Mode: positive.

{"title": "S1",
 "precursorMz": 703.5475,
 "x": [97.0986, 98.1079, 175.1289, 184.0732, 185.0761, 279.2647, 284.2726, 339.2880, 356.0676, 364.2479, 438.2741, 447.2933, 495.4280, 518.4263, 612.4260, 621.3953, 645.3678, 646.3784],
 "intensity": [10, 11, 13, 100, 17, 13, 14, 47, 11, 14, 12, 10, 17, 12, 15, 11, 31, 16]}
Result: Ion formula probably C39H77NO7P+. The selected precursor is its M+1 isotope peak. tR 430 s.

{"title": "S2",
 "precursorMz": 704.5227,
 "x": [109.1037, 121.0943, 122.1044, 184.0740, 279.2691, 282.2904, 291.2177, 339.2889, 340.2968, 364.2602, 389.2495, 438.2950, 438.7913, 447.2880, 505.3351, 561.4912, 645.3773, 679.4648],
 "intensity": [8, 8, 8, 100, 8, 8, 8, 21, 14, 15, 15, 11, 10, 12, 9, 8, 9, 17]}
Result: Probably PC 30:1, C38H74NO8P, as [M+H]+. (p = 0.76). tR 433 s.

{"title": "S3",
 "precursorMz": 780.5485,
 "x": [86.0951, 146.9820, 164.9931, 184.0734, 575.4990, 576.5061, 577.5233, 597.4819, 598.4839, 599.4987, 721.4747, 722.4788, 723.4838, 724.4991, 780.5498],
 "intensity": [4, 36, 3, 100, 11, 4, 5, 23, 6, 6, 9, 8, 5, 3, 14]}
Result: Ion formula probably C42H80NNaO8P+. Likely class: Glycerophospholipids. (p = 0.62). tR 225 s.

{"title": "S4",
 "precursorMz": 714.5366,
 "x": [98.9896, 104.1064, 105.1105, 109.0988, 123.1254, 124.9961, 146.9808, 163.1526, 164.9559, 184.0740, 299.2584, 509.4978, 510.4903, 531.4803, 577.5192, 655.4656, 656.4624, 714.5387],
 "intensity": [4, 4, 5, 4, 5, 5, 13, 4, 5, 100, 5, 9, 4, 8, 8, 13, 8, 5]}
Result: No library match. Formula candidates: C38H78NNaO7P+ (score 0.16, explains 78%). Mass differences fit C3H9N to 655.4656. tR 362 s.

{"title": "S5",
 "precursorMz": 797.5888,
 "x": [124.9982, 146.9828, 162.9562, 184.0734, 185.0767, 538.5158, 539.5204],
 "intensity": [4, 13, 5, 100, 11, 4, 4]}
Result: Ion formula probably C45H83NO8P+. tR 316 s.

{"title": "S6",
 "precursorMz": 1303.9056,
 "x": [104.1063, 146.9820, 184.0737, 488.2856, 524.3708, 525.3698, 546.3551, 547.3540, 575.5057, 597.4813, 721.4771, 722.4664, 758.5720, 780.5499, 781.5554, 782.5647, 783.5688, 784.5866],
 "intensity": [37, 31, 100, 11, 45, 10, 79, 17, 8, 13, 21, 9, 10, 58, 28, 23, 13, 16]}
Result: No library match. No confident formula. Low-mass fragments fit 104.1063 C5H14NO+. Possible markers: 104.1063 (choline). tR 265 s.

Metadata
Species: Mus musculus
MS platform: impact
Study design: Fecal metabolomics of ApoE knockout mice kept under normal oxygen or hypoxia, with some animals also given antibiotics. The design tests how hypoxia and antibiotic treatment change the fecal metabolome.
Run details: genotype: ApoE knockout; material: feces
Data set: ApoE-Knockout Mice Hypoxia Antibiotics
Accession: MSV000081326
